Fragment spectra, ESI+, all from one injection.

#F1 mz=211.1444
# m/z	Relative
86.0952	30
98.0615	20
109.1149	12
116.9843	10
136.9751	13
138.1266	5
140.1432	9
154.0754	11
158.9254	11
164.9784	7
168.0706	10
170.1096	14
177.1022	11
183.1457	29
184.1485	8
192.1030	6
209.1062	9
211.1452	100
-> Best ion formula, uncertain: C11H19N2O2+. tR 254 s.

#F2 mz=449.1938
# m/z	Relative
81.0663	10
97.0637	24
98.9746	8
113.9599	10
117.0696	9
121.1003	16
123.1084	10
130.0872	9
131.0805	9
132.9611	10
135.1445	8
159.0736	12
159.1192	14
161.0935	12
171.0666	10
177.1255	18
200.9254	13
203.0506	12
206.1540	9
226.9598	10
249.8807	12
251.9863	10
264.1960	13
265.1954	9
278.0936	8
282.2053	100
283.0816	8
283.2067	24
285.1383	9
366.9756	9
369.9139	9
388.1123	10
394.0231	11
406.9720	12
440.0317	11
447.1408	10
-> Small ions: 131.0805 C5H11N2O2+, 121.1003 C9H13+, 117.0696 C9H9+. tR 259 s.

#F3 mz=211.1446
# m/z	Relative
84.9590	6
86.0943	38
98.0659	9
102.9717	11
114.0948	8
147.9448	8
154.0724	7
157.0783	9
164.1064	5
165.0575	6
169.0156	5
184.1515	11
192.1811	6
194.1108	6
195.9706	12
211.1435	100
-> Composition C11H19N2O2+; not identified further. This scan alone may not settle the call. tR 253 s.

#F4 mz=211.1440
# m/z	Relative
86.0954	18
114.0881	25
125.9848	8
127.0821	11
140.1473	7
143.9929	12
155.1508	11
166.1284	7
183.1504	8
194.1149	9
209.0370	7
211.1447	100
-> Composition C11H19N2O2+; not identified further. tR 254 s.

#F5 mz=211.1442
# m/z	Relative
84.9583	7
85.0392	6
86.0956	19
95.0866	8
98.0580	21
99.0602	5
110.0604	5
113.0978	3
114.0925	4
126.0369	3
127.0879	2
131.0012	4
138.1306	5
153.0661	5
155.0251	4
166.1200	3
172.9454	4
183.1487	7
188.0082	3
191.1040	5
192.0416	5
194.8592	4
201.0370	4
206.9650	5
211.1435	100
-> Composition C11H19N2O2+; not identified further. tR 258 s.

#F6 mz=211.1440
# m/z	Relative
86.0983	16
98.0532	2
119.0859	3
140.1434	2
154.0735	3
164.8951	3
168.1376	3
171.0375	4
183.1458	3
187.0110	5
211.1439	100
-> Composition C11H19N2O2+; not identified further. This scan alone may not settle the call. tR 255 s.

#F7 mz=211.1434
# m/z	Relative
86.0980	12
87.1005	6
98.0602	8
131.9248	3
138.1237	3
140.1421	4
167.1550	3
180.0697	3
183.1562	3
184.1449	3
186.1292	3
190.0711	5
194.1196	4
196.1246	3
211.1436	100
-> Best ion formula, uncertain: C11H19N2O2+. tR 264 s.

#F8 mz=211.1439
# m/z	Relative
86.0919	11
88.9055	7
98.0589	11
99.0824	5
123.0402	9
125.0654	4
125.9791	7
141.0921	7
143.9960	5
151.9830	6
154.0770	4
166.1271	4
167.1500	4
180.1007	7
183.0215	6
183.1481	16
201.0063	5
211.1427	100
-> Best ion formula, uncertain: C11H19N2O2+. tR 247 s.

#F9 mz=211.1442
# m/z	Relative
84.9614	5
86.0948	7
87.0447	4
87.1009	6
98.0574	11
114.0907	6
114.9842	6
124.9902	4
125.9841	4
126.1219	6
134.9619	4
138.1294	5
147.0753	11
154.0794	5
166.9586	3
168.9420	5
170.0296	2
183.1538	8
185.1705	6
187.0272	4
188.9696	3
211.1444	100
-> Best ion formula, uncertain: C11H19N2O2+. tR 251 s.

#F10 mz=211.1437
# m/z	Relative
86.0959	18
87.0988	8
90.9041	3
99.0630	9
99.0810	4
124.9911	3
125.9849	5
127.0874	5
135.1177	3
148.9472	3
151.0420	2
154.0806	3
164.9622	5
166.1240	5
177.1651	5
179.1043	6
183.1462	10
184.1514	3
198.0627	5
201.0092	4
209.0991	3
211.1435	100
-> Ion C11H19N2O2+, likely [M+H]+ of C11H18N2O2; structure open. tR 251 s.

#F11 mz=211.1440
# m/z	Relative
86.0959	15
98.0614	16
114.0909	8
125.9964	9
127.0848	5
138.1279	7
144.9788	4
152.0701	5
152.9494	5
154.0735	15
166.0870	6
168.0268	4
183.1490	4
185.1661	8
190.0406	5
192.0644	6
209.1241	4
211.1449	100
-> Composition C11H19N2O2+; not identified further. tR 258 s.

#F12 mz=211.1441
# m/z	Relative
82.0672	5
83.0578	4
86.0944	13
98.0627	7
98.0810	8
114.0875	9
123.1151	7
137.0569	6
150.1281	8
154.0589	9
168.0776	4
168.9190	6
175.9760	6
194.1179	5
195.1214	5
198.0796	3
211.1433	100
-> Best ion formula, uncertain: C11H19N2O2+. tR 263 s.

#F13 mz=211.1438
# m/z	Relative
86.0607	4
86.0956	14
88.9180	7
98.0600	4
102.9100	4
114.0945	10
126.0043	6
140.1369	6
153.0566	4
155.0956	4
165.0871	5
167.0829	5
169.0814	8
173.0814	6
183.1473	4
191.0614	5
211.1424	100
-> Ion C11H19N2O2+, likely [M+H]+ of C11H18N2O2; structure open. tR 249 s.

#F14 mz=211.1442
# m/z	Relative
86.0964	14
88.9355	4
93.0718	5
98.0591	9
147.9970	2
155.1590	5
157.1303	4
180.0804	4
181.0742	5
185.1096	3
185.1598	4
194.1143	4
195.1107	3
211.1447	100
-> Ion C11H19N2O2+, likely [M+H]+ of C11H18N2O2; structure open. tR 255 s.

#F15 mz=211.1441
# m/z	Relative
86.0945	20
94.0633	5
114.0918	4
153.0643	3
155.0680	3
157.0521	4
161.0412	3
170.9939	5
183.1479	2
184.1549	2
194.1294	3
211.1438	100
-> Composition C11H19N2O2+; not identified further. This scan alone may not settle the call. tR 246 s.

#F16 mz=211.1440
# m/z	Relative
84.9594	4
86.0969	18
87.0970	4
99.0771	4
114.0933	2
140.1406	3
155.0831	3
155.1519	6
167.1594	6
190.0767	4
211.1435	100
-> Ion C11H19N2O2+, likely [M+H]+ of C11H18N2O2; structure open. tR 257 s.

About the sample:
Organism listed for the study: Homo sapiens
Instrument: maXis
Sample metadata: setting: aerobic; extract: SPE, 100% methanol elution; strain: Escherichia coli MS 69-1; medium: brain heart infusion broth; method: C18 reverse phase, positive ESI, maXis Impact HD; material: culture supernatant
Study: HMP cultures full set
Tags: bacteria, cultures, gut
